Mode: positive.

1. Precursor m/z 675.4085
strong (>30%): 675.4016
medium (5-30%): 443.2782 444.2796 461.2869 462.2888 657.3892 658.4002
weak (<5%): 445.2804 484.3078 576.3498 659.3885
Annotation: Ion formula probably C36H60NaO10+. This scan alone may not settle the call. RT = 664 s

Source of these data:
Source given for the study: environmental samples
MS platform: LTQ Orbitrap Elite
Study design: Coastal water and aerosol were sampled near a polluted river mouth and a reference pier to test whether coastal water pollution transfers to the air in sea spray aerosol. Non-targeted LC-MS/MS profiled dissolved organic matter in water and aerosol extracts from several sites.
Extract: PPL solid-phase extraction
Setting: river water (Tijuana River)
Site: Tijuana River
Material: seawater or river water
Latitude and longitude as deposited: 32.55 N, 117.08 W
Method: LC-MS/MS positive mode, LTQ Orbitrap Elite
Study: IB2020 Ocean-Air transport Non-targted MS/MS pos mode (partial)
